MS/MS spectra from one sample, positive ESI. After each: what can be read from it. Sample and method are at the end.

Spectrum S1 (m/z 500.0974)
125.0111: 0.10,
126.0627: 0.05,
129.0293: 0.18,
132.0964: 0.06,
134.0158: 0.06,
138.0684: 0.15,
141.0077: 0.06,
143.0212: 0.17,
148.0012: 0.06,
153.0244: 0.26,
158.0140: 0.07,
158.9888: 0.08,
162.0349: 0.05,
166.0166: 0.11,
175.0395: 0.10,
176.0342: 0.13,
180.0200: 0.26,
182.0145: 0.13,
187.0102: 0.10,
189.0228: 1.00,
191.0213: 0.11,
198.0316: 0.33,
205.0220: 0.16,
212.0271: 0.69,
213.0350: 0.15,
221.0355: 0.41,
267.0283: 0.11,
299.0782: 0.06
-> Formula candidates: C19H22N3O11S+ 0.16. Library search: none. tR 7.5 min.

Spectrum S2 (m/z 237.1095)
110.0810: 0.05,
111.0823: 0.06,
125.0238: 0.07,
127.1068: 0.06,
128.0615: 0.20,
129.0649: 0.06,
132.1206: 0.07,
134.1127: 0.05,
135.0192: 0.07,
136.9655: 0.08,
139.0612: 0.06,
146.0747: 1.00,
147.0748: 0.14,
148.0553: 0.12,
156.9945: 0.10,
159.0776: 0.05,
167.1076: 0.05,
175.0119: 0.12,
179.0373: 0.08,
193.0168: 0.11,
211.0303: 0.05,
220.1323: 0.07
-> By mass alone: 111.0823 C7H11O+. No formula scored well. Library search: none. tR 4.0 min.

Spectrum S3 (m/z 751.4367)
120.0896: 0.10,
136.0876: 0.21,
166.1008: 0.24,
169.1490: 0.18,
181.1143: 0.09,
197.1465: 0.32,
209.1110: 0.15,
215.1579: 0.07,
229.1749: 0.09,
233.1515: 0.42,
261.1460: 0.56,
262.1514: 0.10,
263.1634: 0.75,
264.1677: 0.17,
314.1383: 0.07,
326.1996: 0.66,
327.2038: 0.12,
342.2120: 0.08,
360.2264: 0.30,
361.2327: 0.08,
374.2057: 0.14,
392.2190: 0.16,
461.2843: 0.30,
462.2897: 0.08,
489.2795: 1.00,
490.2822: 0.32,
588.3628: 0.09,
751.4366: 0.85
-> No formula scored well. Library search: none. tR 8.9 min.

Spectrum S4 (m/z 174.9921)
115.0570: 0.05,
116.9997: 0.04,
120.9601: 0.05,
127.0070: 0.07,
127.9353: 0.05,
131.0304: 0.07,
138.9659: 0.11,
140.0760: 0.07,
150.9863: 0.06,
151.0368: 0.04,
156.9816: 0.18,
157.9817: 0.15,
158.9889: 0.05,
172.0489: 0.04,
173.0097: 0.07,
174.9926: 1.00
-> Mass differences fit H2O to 156.9816, 3 H2O to 120.9601. No formula scored well. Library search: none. tR 1.0 min.

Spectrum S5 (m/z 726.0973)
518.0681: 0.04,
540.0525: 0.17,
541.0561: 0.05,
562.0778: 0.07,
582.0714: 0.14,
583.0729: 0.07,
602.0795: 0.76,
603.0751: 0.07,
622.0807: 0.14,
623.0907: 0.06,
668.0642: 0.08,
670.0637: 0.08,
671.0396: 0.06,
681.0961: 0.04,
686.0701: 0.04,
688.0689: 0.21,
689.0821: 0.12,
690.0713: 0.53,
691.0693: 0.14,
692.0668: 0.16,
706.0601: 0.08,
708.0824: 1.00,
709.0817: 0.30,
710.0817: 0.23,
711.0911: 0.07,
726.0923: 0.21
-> Mass differences fit H2O to 708.0824, 2 H2O to 690.0713. No formula scored well. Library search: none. tR 1.1 min.

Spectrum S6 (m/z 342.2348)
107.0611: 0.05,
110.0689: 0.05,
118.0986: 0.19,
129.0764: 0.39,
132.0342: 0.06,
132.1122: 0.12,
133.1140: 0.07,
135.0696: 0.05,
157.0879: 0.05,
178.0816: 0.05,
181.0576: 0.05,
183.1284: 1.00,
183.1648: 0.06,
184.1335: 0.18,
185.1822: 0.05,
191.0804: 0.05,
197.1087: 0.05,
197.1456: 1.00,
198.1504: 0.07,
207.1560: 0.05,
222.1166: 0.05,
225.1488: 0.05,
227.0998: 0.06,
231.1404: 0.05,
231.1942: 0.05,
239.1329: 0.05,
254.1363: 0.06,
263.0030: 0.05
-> By mass alone: 132.1122 C5H14N3O+, 118.0986 C4H12N3O+. No formula scored well. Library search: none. tR 9.3 min.

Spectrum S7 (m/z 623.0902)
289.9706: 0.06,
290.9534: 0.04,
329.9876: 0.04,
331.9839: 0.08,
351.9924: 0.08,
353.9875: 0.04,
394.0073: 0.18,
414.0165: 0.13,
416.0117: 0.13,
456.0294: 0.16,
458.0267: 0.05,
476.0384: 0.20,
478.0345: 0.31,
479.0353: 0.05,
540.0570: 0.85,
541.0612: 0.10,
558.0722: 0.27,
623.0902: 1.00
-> Formula candidates: C18H29N2O18P2+ 0.12. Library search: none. tR 1.7 min.

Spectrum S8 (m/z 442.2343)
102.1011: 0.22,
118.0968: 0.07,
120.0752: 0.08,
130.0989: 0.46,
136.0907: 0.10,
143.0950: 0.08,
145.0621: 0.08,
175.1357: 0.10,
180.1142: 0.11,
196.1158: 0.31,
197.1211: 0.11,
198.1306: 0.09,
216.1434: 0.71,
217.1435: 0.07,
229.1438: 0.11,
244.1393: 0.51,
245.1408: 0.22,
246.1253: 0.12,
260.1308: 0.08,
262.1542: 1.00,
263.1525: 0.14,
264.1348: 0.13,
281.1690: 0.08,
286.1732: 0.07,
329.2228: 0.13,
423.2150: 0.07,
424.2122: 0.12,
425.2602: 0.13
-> By mass alone: 118.0968 C4H12N3O+, 102.1011 C4H12N3+. No formula scored well. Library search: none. tR 2.4 min.

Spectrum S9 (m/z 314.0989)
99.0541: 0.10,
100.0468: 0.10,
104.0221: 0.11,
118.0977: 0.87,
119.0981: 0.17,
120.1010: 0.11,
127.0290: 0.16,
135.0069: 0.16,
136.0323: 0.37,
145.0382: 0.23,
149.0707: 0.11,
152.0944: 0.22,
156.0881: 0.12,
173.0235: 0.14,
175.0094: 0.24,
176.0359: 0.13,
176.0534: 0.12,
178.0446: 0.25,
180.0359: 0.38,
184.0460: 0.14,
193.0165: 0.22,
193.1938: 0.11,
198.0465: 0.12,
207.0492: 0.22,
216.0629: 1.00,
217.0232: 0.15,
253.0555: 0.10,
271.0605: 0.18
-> By mass alone: 120.1010 C5H14NO2+, 118.0977 C4H12N3O+. No formula scored well. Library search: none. tR 2.1 min.

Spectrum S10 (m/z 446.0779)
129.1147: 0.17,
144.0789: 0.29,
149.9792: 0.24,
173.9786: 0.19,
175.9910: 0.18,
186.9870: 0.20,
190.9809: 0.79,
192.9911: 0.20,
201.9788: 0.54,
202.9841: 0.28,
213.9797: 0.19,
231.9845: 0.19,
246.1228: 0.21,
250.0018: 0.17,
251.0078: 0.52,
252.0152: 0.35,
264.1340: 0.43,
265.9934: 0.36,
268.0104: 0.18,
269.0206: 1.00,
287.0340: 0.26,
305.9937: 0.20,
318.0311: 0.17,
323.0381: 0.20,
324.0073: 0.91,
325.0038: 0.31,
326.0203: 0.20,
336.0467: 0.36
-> Formula candidates: C18H22ClNO8P+ 0.08. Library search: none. tR 2.1 min.

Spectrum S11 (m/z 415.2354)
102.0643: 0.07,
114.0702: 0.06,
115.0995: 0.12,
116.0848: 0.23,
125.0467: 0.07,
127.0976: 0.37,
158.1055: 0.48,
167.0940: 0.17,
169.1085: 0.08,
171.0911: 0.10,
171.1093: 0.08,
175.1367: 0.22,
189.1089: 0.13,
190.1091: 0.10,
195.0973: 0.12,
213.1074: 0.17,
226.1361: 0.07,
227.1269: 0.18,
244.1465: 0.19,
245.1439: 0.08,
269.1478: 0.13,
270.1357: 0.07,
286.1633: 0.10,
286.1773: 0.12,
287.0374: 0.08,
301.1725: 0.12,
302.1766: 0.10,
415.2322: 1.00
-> Formula candidates: C19H35N4O4S+ 0.19. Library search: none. tR 3.5 min.

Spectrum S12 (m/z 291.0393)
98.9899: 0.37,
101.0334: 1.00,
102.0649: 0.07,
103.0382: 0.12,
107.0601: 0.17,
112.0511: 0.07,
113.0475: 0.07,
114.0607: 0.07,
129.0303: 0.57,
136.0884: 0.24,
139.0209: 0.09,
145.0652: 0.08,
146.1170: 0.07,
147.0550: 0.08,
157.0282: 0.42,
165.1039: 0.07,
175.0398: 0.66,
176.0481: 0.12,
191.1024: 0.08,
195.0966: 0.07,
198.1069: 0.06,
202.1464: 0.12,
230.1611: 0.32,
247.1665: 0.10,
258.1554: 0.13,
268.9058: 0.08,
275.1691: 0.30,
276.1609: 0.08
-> By mass alone: 103.0382 C4H7O3+. Formula candidates: C8H11N4O6S+ 0.09. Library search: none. tR 4.6 min.

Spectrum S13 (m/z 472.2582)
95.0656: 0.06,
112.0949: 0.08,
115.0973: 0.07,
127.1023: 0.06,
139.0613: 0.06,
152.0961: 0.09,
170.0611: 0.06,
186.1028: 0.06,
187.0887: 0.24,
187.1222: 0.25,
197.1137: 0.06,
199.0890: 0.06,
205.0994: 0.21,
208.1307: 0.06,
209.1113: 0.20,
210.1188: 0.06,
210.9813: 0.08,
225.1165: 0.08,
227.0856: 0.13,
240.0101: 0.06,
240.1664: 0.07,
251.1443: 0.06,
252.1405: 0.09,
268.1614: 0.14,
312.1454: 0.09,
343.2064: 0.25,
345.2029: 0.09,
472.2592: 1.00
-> Formula candidates: C20H44NO7P2+ 0.13. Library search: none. tR 4.2 min.

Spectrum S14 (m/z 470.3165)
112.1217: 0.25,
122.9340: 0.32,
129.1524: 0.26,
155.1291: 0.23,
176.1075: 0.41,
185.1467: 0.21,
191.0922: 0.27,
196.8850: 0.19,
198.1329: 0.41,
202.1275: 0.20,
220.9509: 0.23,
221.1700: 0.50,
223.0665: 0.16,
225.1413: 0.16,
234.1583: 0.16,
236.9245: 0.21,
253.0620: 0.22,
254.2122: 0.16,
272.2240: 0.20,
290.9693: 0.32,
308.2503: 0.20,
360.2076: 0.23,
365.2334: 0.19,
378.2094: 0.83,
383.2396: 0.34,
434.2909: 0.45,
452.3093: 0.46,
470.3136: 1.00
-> Mass differences fit H2O to 452.3093. No formula scored well. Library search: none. tR 1.2 min.

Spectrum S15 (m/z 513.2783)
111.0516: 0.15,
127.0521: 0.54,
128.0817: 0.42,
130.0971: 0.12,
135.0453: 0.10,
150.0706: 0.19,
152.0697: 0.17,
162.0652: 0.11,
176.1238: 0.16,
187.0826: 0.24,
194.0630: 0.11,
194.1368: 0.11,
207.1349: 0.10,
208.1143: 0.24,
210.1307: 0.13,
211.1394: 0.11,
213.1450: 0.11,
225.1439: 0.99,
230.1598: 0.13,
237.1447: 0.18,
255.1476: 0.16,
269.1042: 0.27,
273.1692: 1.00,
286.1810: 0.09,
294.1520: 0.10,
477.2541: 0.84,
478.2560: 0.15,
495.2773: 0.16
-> Mass differences fit 2 H2O to 477.2541. No formula scored well. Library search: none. tR 2.3 min.

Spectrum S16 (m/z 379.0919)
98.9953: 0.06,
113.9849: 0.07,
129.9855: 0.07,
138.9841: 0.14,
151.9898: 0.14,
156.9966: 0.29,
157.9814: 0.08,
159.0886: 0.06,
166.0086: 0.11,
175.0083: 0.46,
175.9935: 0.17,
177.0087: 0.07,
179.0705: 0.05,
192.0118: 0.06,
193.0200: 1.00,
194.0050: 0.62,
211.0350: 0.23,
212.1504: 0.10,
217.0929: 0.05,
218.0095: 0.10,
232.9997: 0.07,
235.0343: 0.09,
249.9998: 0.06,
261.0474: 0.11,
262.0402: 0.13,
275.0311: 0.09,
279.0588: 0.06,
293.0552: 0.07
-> Formula candidates: C12H19N4O8S+ 0.21. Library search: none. tR 3.9 min.

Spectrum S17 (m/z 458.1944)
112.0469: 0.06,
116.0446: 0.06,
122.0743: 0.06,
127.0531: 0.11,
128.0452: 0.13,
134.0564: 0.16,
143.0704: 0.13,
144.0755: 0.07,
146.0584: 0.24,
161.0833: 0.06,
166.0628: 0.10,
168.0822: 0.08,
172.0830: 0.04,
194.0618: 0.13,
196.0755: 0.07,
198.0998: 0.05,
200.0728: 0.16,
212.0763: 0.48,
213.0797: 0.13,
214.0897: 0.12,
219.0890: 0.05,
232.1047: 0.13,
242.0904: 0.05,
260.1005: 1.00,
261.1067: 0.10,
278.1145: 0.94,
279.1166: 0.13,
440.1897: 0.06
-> Formula candidates: C23H28N3O7+ 0.11. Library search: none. tR 2.3 min.

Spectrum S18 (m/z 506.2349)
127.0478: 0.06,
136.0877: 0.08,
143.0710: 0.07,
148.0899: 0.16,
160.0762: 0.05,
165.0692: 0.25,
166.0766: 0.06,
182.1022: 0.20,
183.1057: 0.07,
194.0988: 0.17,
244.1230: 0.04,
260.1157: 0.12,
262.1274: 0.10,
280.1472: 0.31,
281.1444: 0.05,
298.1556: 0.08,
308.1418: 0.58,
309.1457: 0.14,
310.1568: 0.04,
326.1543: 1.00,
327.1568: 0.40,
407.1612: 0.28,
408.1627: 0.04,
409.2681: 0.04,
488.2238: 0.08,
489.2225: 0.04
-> Formula candidates: C26H36NO9+ 0.39; C21H36N3O11+ 0.08. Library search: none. tR 5.4 min.

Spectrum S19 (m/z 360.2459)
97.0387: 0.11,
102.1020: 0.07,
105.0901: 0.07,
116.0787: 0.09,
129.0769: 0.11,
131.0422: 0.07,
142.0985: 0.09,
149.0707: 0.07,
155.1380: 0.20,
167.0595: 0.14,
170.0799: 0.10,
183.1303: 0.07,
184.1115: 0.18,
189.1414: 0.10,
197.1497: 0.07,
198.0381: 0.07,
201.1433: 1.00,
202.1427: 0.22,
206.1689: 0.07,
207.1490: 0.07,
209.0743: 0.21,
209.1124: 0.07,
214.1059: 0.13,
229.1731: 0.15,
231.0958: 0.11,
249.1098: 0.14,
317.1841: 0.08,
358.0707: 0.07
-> By mass alone: 105.0901 C5H13O2+, 102.1020 C4H12N3+. No formula scored well. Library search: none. tR 9.1 min.

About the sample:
Source given for the study: Colostethus panamansis
Acquired on: maXis
Study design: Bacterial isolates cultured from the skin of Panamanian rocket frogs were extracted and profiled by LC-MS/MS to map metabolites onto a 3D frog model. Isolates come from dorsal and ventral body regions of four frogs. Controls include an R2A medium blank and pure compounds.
Medium: R2A broth
Extract: ethyl acetate
Setting: dorsal skin
Title: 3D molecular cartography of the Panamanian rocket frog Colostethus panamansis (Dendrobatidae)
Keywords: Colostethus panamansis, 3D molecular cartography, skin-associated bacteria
